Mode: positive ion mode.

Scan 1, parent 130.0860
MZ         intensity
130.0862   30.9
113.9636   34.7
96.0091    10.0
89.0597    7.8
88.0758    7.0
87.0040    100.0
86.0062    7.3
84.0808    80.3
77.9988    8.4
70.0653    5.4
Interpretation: C6H12NO2+; most likely C6H11NO2 as [M+H]+. No structure assigned. Much of the strong signal is not assigned to this ion. Retention 564 s.

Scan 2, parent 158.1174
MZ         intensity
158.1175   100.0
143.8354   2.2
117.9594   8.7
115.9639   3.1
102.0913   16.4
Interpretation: Best ion formula, uncertain: C8H16NO2+. (p = 0.61). Retention 614 s.
Peak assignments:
- 158.1175 = C8H16NO2+ precursor
- 102.0913 = C5H12NO+

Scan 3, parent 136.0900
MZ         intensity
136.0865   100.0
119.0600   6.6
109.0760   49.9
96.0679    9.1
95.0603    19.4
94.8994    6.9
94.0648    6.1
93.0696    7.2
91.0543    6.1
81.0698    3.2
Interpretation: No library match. No confident formula. Low-mass fragments fit 93.0696 C7H9+, 91.0543 C7H7+, 81.0698 C6H9+. Retention 512 s.

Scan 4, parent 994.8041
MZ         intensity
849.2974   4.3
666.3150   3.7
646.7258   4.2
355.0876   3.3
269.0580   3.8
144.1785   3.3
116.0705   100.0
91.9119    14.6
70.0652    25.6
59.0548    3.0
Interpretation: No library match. No confident formula. Low-mass fragments fit 116.0705 C5H10NO2+, 70.0652 C4H8N+. Retention 598 s.

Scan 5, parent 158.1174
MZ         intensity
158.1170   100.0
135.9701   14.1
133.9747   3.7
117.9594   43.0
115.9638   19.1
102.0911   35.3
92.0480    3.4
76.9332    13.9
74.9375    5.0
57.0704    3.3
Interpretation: Best ion formula, uncertain: C8H16NO2+. Retention 583 s.

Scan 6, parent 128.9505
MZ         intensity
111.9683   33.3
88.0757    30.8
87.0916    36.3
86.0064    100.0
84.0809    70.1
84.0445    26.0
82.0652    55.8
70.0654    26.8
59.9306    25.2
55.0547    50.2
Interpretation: Reads as inorganic or metal-containing ion. A better scan would help confirm this. (p = 0.78). Retention 543 s.

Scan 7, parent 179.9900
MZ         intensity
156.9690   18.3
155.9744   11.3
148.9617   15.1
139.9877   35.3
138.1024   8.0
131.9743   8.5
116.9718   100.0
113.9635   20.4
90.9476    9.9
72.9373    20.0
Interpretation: Reads as inorganic or metal-containing ion. (p = 0.80). Retention 523 s.

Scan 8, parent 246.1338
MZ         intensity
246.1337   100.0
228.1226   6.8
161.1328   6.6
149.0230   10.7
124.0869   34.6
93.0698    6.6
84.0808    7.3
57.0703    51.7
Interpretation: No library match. No confident formula. Mass differences fit H2O to 228.1226, C6H10O5 to 84.0808. Low-mass fragments fit 124.0869 C6H10N3+, 93.0698 C7H9+, 84.0808 C5H10N+, 57.0703 C4H9+. Retention 515 s.

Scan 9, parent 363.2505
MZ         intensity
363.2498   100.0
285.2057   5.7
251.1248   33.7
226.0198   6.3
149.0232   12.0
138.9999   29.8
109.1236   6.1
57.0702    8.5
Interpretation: [M+Na]+ of C20H36O4; best candidate, uncertain: Bis(2-ethylhexyl), CCCCC(CC)COC(=O)C=CC(=O)OCC(CC)CCCC. Class: Fatty Acyls. (p = 0.67). Retention 519 s.
Peak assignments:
- 363.2498 = C20H36NaO4+ precursor
- 285.2057 = C16H29O4+
- 251.1248 = C12H20NaO4+
- 138.9999 = C4H4NaO4+
- 57.0702 = C4H9+
Possible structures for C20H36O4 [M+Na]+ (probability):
- 0.67 Bis(2-ethylhexyl), CCCCC(CC)COC(=O)C=CC(=O)OCC(CC)CCCC
- 0.11 2-Butenedioic acid (2Z)-, dioctyl ester, CCCCCCCCOC(=O)C=CC(=O)OCCCCCCCC
- 0.08 bis(6-methylheptyl) (Z)-but-2-enedioate, CC(C)CCCCCOC(=O)C=CC(=O)OCCCCCC(C)C
- 0.14 other

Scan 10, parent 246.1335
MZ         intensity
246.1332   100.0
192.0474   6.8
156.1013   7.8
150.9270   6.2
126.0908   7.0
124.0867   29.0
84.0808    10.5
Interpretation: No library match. No confident formula. Mass differences fit C6H10O5 to 84.0808. Low-mass fragments fit 124.0867 C6H10N3+, 84.0808 C5H10N+. Retention 551 s.

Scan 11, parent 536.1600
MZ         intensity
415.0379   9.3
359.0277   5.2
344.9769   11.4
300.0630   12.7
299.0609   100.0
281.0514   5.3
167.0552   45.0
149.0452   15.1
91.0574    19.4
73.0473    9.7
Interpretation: Reads as siloxane background ion. (p = 0.95). Retention 600 s.

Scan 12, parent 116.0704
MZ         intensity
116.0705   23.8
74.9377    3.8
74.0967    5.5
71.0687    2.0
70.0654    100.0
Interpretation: Likely Proline, O=C(O)C1CCCN1 (C5H9NO2, [M+H]+). Class: Carboxylic acids and derivatives. (p = 0.79). Retention 585 s.
Peak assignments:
- 116.0705 = C5H10NO2+ precursor
- 70.0654 = C4H8N+ pyrrolinium (proline/pyrrolidine immonium)
Possible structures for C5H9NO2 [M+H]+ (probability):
- 0.79 Proline, O=C(O)C1CCCN1
- 0.03 2-(prop-1-enylamino)acetic acid, CC=CNCC(=O)O
- 0.18 other

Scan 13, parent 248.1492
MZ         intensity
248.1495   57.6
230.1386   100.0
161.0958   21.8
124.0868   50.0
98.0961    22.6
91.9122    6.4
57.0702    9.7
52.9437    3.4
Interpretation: Best ion formula, uncertain: C11H22NO5+. The call may need more than this one scan. (p = 0.60). Retention 513 s.
Peak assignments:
- 248.1495 = C11H22NO5+ precursor
- 230.1386 = C11H20NO4+
- 98.0961 = C6H12N+
- 57.0702 = C4H9+
Possible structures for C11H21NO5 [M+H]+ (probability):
- 0.15 OCC1OC(O)(CN2CCCCC2)C(O)C1O
- 0.07 2-(piperidin-1-ylmethyl)oxane-2,3,4,5-tetrol, OC1COC(O)(CN2CCCCC2)C(O)C1O
- 0.03 OCC1(O)OC(CN2CCCCC2)C(O)C1O
- 0.75 other

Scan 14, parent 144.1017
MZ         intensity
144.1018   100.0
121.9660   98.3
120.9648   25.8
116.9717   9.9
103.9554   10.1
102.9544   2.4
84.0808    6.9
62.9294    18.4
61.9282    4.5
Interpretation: Best ion formula, uncertain: C7H14NO2+. Much of the strong signal is not assigned to this ion. Retention 583 s.

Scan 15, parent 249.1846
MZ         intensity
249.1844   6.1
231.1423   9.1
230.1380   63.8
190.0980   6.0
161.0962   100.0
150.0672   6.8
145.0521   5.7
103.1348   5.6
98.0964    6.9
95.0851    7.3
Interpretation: Best ion formula, uncertain: C16H25O2+. (p = 0.74). Retention 515 s.
Peak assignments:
- 249.1844 = C16H25O2+ precursor
- 161.0962 = C11H13O+
- 95.0851 = C7H11+
Possible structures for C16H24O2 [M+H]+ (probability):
- 0.08 2,5-bis(2-methylbutan-2-yl)cyclohexa-2,5-diene-1,4-dione, CCC(C)(C)C1=CC(=O)C(C(C)(C)CC)=CC1=O
- 0.04 1-(2,2-dimethyl-3H-1-benzofuran-5-yl)-2-methylpentan-1-ol, CCCC(C)C(O)c1ccc2c(c1)CC(C)(C)O2
- 0.04 2,5-bis(3-methylbutyl)cyclohexa-2,5-diene-1,4-dione, CC(C)CCC1=CC(=O)C(CCC(C)C)=CC1=O
- 0.84 other

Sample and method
Source given for the study: C57BL/6N
Acquired on: Q Exactive
Study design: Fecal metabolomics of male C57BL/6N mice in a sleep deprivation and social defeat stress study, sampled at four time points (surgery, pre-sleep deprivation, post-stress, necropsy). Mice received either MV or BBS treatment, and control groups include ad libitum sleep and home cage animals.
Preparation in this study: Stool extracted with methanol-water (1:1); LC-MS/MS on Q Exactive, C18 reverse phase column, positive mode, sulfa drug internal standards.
Run details: extract: methanol-water (1:1); latitude and longitude as deposited: 42.06 N, 87.67 W; method: C18 reverse phase, positive mode, Q Exactive; time: surgery; material: control food
Project: ONR Primary - Stool
Keywords: sleep, GNPS, ONR, Stool, Metabolomics
